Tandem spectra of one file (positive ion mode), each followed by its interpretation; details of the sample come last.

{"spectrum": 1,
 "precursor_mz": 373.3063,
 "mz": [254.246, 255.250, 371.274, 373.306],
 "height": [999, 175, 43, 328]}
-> Tentatively CCCCCCCCCCCCCC(=O)NCCN(CCO)CC(=O)O or a related isomer (C20H40N2O4, [M+H]+). Class: Carboxylic acids and derivatives. Confidence 0.60. It comes off at 3.7 min.
Candidates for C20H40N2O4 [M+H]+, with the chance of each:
  CCCCCCCCCCCCCC(=O)NCCN(CCO)CC(=O)O (0.60)
  none of these (0.40)
Peaks:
  m/z 254.246 C16H32NO+
  m/z 373.306 C20H41N2O4+ (precursor)

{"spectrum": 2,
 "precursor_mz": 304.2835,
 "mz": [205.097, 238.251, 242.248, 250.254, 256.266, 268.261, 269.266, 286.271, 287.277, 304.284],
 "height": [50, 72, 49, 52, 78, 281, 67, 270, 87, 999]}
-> Tentative composition C17H38NO3+. Confidence 0.75. It comes off at 3.7 min.
Peaks:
  m/z 238.251 C16H32N+ (loss of CH6O3)
  m/z 242.248 C15H32NO+ (loss of C2H6O2)
  m/z 250.254 C17H32N+ (loss of 3 H2O)
  m/z 268.261 C17H34NO+ (loss of 2 H2O)
  m/z 286.271 C17H36NO2+ (loss of H2O)
  m/z 304.284 C17H38NO3+ (precursor)

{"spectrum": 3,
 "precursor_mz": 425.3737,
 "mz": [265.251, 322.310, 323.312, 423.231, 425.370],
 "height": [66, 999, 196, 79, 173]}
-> Tentatively CCCCCCCCC=CCCCCCCCC(=O)NCCC[N+](C)(C)CC(=O)[O-] or a related isomer (C25H48N2O3, [M+H]+). Confidence 0.67. It comes off at 4.3 min.
Candidates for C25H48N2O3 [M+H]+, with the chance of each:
  CCCCCCCCC=CCCCCCCCC(=O)NCCC[N+](C)(C)CC(=O)[O-] (0.67)
  none of these (0.33)
Peaks:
  m/z 265.251 C18H33O+
  m/z 322.310 C21H40NO+
  m/z 425.370 C25H49N2O3+ (precursor)

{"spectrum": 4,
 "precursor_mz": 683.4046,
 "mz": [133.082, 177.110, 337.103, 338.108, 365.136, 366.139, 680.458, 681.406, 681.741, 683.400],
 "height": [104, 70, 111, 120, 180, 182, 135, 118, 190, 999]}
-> Tentative composition C31H64NaO12S+. This spectrum alone may not be enough to confirm it. It comes off at 4.3 min.

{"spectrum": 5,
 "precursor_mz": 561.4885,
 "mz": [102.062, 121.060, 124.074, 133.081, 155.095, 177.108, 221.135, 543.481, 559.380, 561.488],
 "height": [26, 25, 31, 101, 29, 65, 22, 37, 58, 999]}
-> Tentative composition C36H65O4+. This spectrum alone may not be enough to confirm it. It comes off at 4.3 min.

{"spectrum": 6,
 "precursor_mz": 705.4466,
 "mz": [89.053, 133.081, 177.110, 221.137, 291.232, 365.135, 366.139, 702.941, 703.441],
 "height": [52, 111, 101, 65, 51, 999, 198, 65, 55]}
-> Tentative composition C36H65O13+. Confidence 0.54. It comes off at 4.4 min.
Candidates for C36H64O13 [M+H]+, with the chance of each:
  CC(C)(C)CC(C)(C)c1ccc(OCCOCCOCCOCCOCCOCCOCCOCCOCCOCCOCC(=O)O)cc1 (0.10)
  CCCCCCCCCc1ccc(OCCOCCOCCOCCOCCOCCOCCOCCOCCOCCOC(=O)O)cc1 (in silico) (0.08)
  none of these (0.82)
Peaks:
  m/z 177.110 C8H17O4+
  m/z 221.137 C10H21O5+
  m/z 291.232 C19H31O2+
  m/z 365.135 C22H21O5+

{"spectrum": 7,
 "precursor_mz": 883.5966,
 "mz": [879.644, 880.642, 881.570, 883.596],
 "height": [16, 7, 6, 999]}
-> Tentative composition C44H84N4NaO12+. This ion alone may not settle the call. It comes off at 4.6 min.

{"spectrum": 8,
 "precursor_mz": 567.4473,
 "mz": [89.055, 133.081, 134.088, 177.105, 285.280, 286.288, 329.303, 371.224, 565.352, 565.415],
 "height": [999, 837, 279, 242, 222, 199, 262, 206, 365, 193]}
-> Tentative composition C30H63O9+. Some main peaks are unassigned, so the spectrum may be mixed. It comes off at 5.1 min.

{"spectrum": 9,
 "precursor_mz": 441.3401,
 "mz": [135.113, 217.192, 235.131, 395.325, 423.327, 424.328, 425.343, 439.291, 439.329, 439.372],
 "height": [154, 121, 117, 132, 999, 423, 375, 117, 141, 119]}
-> Tentative composition C29H45O3+. This scan alone may not settle the call. Confidence 0.77. It comes off at 5.1 min.
Peaks:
  m/z 235.131 C14H19O3+
  m/z 395.325 C28H43O+ (loss of CH2O2)
  m/z 423.327 C29H43O2+ (loss of H2O)

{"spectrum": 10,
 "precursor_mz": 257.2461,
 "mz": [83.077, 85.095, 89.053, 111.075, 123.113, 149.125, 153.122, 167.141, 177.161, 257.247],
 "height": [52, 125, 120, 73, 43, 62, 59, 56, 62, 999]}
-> Tentative composition C16H33O2+. This scan alone may not settle the call. It comes off at 5.2 min.

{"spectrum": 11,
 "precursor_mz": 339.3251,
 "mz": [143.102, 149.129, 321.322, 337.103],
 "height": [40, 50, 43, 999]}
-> Tentative composition C22H43O2+. This scan alone may not settle the call. Some main peaks are unassigned, so the spectrum may be mixed. It comes off at 5.2 min.

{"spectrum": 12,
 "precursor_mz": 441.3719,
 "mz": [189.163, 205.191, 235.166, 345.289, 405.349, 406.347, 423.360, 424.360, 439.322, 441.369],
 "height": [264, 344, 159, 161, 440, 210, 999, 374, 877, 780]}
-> Composition C30H49O2+; not identified further. It comes off at 5.2 min.

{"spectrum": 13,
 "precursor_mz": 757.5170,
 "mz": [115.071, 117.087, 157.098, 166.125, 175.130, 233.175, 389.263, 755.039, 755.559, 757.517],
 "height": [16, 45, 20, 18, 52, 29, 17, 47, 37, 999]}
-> Tentative composition C43H75NaO7P+. This ion alone may not settle the call. It comes off at 5.8 min.

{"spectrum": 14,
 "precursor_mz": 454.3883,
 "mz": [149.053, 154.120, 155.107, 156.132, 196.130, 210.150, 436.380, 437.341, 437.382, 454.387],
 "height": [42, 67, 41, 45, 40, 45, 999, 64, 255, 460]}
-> Tentative composition C27H52NO4+. Confidence 0.81. It comes off at 5.9 min.
Peaks:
  m/z 155.107 C9H15O2+
  m/z 196.130 C11H18NO2+
  m/z 436.380 C27H50NO3+ (loss of H2O)
  m/z 454.387 C27H52NO4+ (precursor)

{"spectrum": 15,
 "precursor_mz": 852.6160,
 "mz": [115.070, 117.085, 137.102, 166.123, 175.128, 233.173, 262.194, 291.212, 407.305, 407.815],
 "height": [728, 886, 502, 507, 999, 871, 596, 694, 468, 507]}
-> Fragments with one fitting formula: 166.123 C10H16NO+. It comes off at 6.3 min.

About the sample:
Source: Homo sapiens
Acquired on: maXis
Material: skin
Clinical group: healthy
Study: DrugMetabolism
